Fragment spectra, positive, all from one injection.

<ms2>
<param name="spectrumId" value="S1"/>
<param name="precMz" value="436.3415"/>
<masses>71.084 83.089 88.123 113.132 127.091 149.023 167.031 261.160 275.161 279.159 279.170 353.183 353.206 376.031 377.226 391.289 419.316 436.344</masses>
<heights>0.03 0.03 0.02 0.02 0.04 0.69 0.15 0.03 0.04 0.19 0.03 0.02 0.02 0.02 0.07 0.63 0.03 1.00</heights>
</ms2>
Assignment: C26H46NO4+; most likely C26H42O4 as [M+NH4]+. No structure assigned. Class: Benzene and substituted derivatives. A better scan would help confirm this. Retention 8.5 min.
Fragment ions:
149.023 = C8H5O3+
279.159 = C16H23O4+
419.316 = C26H43O4+ (NH3 lost)
436.344 = precursor

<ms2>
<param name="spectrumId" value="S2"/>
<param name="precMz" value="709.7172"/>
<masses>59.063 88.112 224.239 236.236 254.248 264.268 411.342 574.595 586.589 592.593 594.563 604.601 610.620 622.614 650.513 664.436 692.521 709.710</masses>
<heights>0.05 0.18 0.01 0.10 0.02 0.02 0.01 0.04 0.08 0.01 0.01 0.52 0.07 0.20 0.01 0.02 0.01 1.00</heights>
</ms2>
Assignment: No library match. Formula candidates: C45H93N2O3+ (score 0.23, explains 47%). Low-mass fragments fit 88.112 C5H14N+. Retention 8.5 min.

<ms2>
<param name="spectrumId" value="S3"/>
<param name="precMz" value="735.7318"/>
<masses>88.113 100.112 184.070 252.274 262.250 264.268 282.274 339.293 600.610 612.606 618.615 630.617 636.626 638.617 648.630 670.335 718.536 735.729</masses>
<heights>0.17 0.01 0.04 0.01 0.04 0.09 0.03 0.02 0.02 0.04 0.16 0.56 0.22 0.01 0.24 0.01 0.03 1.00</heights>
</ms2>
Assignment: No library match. Formula candidates: C47H95N2O3+ (score 0.17, explains 43%). Low-mass fragments fit 88.113 C5H14N+. Retention 8.5 min.

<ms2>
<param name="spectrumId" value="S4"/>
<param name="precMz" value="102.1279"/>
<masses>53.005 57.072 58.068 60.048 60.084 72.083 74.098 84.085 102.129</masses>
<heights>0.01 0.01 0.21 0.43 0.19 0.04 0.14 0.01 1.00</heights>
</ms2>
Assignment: Best ion formula, uncertain: C6H16N+. Retention 8.5 min.

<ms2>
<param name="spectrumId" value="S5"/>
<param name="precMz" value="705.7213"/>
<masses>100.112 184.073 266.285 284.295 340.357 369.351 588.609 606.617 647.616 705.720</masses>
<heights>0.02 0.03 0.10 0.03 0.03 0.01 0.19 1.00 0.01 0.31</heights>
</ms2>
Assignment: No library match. Formula candidates: C46H93N2O2+ (score 0.50, explains 89%). If right, neutral C46H92N2O2, [M+H]+. If C46H93N2O2+: peaks explained: 606.617 C40H80NO2+, 588.609 C40H78NO+, 266.285 C18H36N+. Retention 8.6 min.

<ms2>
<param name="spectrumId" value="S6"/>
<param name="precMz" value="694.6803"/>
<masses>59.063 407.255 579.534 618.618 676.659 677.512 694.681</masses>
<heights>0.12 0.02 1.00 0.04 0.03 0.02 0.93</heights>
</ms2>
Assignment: Likely inorganic or metal-containing ion. Retention 8.6 min.

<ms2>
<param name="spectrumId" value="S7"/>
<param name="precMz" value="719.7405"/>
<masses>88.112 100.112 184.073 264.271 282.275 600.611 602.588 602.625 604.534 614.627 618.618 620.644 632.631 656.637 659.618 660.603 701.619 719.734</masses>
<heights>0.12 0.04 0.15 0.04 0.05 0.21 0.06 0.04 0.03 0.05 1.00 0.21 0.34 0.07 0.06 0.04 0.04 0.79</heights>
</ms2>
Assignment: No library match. Formula candidates: C47H95N2O2+ (score 0.27, explains 45%). Low-mass fragments fit 88.112 C5H14N+. Retention 8.6 min.

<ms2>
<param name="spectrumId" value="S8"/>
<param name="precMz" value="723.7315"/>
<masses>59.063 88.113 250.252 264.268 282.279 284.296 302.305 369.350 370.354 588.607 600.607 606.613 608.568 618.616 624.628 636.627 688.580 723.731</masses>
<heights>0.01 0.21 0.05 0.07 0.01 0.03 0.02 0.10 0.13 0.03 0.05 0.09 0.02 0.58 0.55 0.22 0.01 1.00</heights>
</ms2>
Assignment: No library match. Formula candidates: C46H95N2O3+ (score 0.36, explains 59%). Low-mass fragments fit 88.113 C5H14N+. Retention 8.7 min.

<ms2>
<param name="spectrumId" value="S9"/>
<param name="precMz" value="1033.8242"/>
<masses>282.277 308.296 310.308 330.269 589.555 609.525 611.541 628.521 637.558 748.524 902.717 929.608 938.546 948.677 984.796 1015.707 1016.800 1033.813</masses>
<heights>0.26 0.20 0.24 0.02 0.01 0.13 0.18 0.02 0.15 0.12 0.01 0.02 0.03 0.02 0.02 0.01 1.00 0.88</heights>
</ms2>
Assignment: Best ion formula, uncertain: C61H114N2O8P+. Retention 8.7 min.
Fragment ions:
308.296 = C20H38NO+
1016.800 = C61H111NO8P+ (NH3 lost)
Possible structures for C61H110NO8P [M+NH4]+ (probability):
CCC=CCC=CCC=CCC=CCC=CCCCCCCCCCCCCCCCCCCCCCC(=O)OCC(O)COP(=O)(O)OCCNC(=O)CCCCCCCCCC=CCCCCCC, p=14%
CCCCC=CCCCCCCCCCCCCOCC(COP(=O)(O)OCCNC(=O)CCCCCCCCCC=CCCCCCC)OC(=O)CCCC=CCC=CCC=CCC=CCCCCC, p=12%
none of these, p=74%

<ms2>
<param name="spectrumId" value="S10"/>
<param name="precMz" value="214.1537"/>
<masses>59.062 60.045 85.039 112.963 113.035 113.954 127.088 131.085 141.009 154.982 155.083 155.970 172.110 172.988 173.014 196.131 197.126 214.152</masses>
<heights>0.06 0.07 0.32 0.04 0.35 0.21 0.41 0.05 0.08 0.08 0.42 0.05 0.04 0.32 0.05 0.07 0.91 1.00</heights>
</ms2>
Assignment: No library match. Formula: undetermined. Low-mass fragments fit 85.039 C3H5N2O+, 60.045 C2H6NO+. Retention 8.8 min.

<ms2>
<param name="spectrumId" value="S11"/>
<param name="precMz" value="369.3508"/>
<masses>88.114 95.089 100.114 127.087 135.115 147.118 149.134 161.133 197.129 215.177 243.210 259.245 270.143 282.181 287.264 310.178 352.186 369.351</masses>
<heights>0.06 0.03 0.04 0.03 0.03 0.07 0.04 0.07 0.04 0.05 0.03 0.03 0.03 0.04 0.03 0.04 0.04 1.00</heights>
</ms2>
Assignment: Composition C27H45+; not identified further. Retention 8.8 min.

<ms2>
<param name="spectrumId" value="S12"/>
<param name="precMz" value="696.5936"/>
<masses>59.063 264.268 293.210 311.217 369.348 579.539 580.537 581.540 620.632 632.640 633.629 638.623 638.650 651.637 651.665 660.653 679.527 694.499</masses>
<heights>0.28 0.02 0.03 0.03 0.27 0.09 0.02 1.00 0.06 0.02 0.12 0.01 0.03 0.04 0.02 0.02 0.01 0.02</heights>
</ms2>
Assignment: Composition C45H78NO4+; not identified further. Class: Steroids and steroid derivatives. A better scan would help confirm this. Retention 8.8 min.

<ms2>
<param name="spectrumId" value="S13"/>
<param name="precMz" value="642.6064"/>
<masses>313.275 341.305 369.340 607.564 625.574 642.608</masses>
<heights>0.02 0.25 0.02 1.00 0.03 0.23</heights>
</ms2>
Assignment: Best ion formula, uncertain: C39H80NO5+. Retention 8.8 min.
Fragment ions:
341.305 = C21H41O3+
607.564 = C39H75O4+ (H2O + NH3 lost)
642.608 = precursor

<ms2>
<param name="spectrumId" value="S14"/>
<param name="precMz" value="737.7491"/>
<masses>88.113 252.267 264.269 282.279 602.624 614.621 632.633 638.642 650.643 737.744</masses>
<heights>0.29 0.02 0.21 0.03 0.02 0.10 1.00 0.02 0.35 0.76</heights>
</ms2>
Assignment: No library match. Formula candidates: C47H97N2O3+ (score 0.15, explains 38%). Retention 8.9 min.

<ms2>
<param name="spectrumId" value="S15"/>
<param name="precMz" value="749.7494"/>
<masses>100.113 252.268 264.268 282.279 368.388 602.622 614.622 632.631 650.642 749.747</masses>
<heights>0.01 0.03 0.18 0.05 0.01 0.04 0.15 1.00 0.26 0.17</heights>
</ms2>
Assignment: Composition C48H97N2O3+; not identified further. Retention 8.9 min.

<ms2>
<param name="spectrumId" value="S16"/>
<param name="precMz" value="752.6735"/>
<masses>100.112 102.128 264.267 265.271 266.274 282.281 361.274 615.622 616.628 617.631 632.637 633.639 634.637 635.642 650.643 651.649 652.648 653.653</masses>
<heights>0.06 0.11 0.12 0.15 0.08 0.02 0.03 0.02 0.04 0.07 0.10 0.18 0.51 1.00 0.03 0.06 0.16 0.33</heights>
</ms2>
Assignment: Best ion formula, uncertain: C46H90NO6+. A better scan would help confirm this. Retention 8.9 min.

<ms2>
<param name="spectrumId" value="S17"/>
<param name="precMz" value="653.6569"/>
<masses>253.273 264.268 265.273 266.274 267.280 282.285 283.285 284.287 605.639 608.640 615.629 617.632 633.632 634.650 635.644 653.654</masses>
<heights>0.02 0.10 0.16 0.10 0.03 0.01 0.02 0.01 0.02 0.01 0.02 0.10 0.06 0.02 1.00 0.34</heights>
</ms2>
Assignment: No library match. Formula candidates: C41H85N2O3+ (score 0.83, explains 59%). If right, neutral C41H84N2O3, [M+H]+. If C41H85N2O3+: assigned ions: 635.644 C41H83N2O2+, 617.632 C41H81N2O+, 264.268 C18H34N+. Retention 8.9 min.

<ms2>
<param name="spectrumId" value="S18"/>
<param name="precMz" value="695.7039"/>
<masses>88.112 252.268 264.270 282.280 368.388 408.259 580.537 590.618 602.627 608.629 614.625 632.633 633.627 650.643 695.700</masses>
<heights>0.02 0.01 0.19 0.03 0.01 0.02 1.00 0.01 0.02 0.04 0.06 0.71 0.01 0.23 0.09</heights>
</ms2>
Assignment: Best ion formula, uncertain: C44H91N2O3+. Retention 8.9 min.
Fragment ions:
264.270 = C18H34N+
614.625 = C42H80NO+ (C2H11NO2 lost)
632.633 = C42H82NO2+ (C2H9NO lost)
650.643 = C42H84NO3+ (C2H7N lost)
695.700 = precursor

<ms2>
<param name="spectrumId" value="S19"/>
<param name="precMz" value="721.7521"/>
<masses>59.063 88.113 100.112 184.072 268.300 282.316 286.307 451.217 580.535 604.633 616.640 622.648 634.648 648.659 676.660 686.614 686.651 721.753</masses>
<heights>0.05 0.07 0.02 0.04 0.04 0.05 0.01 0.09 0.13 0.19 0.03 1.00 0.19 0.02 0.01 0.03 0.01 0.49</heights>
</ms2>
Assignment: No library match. Formula candidates: C47H97N2O2+ (score 0.27, explains 51%). Low-mass fragments fit 88.113 C5H14N+. Retention 9.0 min.

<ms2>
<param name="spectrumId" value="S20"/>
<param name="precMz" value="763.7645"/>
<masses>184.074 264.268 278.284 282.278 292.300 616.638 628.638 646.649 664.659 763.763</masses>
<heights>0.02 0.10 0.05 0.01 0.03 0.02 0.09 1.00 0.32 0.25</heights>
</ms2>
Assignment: C49H99N2O3+; most likely C49H95NO3 as [M+NH4]+. No structure assigned. Retention 9.0 min.
Fragment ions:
264.268 = C18H34N+
278.284 = C19H36N+
646.649 = C43H84NO2+
664.659 = C43H86NO3+ (C6H13N lost)
763.763 = precursor

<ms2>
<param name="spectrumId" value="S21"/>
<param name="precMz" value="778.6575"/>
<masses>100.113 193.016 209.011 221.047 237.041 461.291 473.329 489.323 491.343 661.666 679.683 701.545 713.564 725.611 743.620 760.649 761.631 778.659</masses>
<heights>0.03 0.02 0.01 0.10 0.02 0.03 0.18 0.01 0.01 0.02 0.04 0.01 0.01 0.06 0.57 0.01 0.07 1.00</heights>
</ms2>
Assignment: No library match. Formula: undetermined. Neutral losses: NH3 to 761.631, H2O + NH3 to 743.620. Low-mass fragments fit 100.113 C6H14N+. Retention 9.0 min.

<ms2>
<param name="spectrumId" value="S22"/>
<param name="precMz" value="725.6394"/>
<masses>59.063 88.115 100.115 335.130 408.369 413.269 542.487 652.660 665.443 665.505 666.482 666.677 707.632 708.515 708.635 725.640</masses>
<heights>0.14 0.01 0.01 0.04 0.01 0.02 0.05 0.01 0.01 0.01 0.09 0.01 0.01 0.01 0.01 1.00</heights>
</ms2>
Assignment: Composition C43H85N2O6+; not identified further. Another ion of the same compound would help confirm this. Retention 9.1 min.

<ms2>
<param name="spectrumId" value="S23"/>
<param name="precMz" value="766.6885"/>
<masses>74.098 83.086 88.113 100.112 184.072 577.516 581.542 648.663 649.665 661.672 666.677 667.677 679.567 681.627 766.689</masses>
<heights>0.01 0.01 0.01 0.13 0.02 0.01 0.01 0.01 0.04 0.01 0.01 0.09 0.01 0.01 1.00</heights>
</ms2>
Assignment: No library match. Formula: undetermined. Low-mass fragments fit 100.112 C6H14N+, 83.086 C6H11+. Retention 9.1 min.

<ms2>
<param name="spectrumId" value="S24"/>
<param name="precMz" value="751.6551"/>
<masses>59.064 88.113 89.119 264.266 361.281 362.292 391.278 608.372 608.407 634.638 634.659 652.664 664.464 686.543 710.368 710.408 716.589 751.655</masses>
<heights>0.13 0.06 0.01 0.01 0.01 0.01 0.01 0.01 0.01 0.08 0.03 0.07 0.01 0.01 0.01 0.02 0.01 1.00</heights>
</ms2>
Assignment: Composition C45H87N2O6+; not identified further. Another ion of the same compound would help confirm this. Retention 9.1 min.
Fragment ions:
88.113 = C5H14N+
362.292 = C19H40NO5+
652.664 = C42H86NO3+ (C3HNO3 lost)
751.655 = precursor

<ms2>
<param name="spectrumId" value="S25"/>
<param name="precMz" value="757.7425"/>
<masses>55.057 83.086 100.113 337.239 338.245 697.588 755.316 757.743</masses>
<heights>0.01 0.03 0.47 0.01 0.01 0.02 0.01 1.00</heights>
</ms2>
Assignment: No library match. Formula candidates: C46H97N2O5+ (score 0.08, explains 74%). Low-mass fragments fit 100.113 C6H14N+, 83.086 C6H11+. Retention 9.1 min.

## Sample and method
Organism or sample type: Homo sapiens
Material: plasma
Method: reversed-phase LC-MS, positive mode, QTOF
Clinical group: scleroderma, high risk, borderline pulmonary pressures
Treatment: peak exercise
Project: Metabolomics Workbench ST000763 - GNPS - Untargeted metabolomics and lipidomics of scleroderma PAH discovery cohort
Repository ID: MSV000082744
